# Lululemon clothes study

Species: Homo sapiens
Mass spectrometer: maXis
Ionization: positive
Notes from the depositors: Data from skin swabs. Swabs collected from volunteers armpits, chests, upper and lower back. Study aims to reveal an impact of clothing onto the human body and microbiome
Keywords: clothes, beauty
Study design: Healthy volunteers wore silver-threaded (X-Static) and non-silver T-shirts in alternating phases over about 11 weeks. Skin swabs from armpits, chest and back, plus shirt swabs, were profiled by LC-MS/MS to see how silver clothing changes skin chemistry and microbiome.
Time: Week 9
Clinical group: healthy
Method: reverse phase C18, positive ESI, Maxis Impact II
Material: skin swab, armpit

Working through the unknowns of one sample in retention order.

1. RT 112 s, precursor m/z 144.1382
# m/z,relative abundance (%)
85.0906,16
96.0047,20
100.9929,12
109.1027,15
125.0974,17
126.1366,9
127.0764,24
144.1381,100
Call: Ion formula probably C8H18NO+.

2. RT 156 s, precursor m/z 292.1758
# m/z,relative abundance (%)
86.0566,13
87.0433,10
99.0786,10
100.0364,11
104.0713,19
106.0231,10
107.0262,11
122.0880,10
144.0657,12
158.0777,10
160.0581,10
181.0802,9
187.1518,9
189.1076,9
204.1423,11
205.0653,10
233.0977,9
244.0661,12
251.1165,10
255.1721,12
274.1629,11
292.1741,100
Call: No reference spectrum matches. No formula scored well. Low-mass fragments fit 104.0713 C4H10NO2+, 87.0433 C4H7O2+.

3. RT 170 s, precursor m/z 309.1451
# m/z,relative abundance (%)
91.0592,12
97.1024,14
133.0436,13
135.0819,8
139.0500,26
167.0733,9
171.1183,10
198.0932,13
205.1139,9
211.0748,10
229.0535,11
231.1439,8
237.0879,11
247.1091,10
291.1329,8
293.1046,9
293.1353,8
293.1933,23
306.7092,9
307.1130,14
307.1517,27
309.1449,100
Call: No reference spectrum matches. No formula scored well. Mass differences fit H2O to 291.1329. Low-mass fragments fit 97.1024 C7H13+.

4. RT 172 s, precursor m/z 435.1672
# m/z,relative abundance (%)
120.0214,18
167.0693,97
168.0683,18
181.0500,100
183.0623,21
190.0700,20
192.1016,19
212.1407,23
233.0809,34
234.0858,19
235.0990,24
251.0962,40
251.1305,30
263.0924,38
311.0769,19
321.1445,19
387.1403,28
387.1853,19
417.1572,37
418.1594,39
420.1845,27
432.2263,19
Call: Ion formula probably C22H27O9+. This scan alone may not settle the call.
Peak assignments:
- 167.0693 C9H11O3+
- 181.0500 C9H9O4+
- 233.0809 C13H13O4+
- 235.0990 C13H15O4+
- 251.1305 C14H19O4+
- 263.0924 C14H15O5+
- 311.0769 C14H15O8+
- 387.1403 C21H23O7+ (loss of CH4O2)
- 417.1572 C22H25O8+ (loss of H2O)
Chance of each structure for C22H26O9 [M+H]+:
- Ciwujiatone, COc1cc(C(=O)C2COC(c3cc(OC)c(O)c(OC)c3)C2CO)cc(OC)c1O (0.24)
- other (0.76)

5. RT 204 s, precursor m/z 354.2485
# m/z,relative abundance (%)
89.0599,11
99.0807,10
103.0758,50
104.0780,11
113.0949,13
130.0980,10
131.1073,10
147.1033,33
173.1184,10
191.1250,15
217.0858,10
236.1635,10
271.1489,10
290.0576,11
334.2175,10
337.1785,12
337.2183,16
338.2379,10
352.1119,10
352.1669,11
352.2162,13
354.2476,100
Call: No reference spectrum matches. Candidate ion formulas, none certain: C16H36NO7+ (54% of fragment height). Low-mass fragments fit 89.0599 C4H9O2+.

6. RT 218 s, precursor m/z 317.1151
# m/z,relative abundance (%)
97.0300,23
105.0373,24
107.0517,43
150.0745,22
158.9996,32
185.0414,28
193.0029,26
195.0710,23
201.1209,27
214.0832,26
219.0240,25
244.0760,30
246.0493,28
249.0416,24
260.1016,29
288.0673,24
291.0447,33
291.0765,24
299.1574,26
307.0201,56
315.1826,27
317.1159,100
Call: Ion formula probably C15H22ClO5+. The call may need more than this one scan. Much of the strong signal is not assigned to this ion.

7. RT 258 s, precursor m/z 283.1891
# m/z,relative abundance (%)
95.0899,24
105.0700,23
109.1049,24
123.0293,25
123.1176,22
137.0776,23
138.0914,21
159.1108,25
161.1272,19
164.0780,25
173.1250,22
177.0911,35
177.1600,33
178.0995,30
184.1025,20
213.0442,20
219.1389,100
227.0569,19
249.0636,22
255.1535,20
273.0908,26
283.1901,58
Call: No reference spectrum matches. No formula scored well. Low-mass fragments fit 123.1176 C9H15+.

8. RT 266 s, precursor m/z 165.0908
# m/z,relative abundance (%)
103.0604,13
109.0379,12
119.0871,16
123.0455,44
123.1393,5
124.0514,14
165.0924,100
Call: C10H13O2+; most likely C10H12O2 as [M+H]+. No structure assigned.
Peak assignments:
- 119.0871 C9H11+ (loss of CH2O2)
- 123.0455 C7H7O2+ (loss of C3H6)
- 165.0924 C10H13O2+ (precursor)
Chance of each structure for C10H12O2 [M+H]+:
- 4-(cyclopropylmethyl)benzene-1,2-diol, Oc1ccc(CC2CC2)cc1O (0.08)
- 2-[(E)-but-2-en-2-yl]benzene-1,4-diol, CC=C(C)c1cc(O)ccc1O (0.05)
- Thujaplicin, CC(C)c1ccccc(=O)c1O (0.05)
- other (0.82)

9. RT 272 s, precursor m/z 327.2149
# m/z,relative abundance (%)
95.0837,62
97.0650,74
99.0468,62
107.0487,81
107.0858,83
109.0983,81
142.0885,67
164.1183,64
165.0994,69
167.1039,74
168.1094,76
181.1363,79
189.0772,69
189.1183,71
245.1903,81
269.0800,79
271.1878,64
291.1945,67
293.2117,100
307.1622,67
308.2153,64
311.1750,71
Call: Ion formula probably C18H31O5+. The call may need more than this one scan. Much of the strong signal is not assigned to this ion.

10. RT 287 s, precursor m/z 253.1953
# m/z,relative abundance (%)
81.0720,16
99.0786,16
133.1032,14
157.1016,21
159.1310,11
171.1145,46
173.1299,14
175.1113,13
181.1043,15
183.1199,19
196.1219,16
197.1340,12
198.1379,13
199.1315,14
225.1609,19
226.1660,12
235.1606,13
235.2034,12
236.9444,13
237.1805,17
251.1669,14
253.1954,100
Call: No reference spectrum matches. No formula scored well. Mass differences fit C4H8 to 197.1340.

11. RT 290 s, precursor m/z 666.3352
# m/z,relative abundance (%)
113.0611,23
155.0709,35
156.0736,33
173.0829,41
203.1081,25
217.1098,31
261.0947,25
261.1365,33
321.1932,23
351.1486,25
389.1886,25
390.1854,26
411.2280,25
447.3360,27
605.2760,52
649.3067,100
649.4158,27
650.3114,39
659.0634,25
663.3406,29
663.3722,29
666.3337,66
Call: The ion is C30H52NO15+. Class: Carboxylic acids and derivatives. This scan alone may not settle the call.
Peak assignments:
- 113.0611 C6H9O2+
- 155.0709 C8H11O3+
- 203.1081 C13H15O2+
- 261.0947 C11H17O7+
- 321.1932 C15H29O7+
- 447.3360 C24H47O7+
- 605.2760 C28H45O14+ (loss of C2H7NO)
- 649.3067 C30H49O15+ (loss of NH3)
- 666.3337 C30H52NO15+ (precursor)

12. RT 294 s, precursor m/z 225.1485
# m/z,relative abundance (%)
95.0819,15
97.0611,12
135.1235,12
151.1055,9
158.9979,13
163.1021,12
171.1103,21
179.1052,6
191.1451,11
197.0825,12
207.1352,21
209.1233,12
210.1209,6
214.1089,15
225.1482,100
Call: Ion formula probably C13H21O3+. This scan alone may not settle the call. Much of the strong signal is not assigned to this ion.

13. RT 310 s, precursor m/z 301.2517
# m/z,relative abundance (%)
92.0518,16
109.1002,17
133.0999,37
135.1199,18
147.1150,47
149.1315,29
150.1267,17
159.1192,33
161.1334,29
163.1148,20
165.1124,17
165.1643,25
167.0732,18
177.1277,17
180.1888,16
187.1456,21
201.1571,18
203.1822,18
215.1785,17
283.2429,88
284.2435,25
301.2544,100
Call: The ion is C21H33O+.

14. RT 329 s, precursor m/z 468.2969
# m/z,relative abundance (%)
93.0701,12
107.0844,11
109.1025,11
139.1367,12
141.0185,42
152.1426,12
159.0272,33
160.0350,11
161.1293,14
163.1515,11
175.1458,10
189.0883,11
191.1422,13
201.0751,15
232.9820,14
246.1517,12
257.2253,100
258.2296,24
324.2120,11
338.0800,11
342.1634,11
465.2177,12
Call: Ion formula probably C25H42NO7+.
Peak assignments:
- 93.0701 C7H9+
- 107.0844 C8H11+
- 109.1025 C8H13+
- 141.0185 C6H5O4+
- 152.1426 C10H18N+
- 159.0272 C6H7O5+
- 191.1422 C13H19O+
- 201.0751 C9H13O5+
- 246.1517 C15H20NO2+
- 257.2253 C19H29+

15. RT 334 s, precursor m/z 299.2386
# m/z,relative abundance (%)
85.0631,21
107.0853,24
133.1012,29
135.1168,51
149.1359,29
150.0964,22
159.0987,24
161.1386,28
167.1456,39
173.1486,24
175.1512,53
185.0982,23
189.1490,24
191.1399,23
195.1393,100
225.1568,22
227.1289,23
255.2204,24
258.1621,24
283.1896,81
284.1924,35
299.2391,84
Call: Ion formula probably C21H31O+. Another ion of the same compound would help confirm this. Much of the strong signal is not assigned to this ion.

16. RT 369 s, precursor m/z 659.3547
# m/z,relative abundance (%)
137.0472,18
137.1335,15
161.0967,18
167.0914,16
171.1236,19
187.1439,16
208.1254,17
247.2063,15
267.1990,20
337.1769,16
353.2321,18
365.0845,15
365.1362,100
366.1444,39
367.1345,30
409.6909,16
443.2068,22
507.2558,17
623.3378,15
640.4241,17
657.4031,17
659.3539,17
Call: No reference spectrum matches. No formula scored well. Mass differences fit 2 H2O to 623.3378. Low-mass fragments fit 137.1335 C10H17+.

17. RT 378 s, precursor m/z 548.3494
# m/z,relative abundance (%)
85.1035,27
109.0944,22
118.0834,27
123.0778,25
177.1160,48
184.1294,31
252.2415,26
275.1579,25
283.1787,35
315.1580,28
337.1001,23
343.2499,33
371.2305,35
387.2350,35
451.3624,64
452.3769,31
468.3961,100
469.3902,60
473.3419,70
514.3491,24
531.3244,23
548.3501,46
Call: Ion formula probably C24H54NO10S+. This scan alone may not settle the call.

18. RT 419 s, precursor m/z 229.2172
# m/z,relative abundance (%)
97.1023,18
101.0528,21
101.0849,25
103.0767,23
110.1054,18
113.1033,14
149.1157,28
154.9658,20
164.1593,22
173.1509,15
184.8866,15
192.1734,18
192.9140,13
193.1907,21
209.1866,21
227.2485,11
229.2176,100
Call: Ion formula probably C14H29O2+. This scan alone may not settle the call. Much of the strong signal is not assigned to this ion.

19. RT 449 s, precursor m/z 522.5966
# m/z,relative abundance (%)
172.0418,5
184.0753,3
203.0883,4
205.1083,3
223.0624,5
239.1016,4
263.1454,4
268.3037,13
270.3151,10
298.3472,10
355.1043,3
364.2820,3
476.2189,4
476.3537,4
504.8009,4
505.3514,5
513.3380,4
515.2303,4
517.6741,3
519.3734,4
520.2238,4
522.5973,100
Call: Ion formula probably C36H76N+.

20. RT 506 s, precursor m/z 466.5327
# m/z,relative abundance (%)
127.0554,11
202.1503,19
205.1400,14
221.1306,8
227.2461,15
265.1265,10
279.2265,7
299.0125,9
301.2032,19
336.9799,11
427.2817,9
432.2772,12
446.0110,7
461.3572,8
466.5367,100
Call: Ion formula probably C32H68N+. This scan alone may not settle the call.
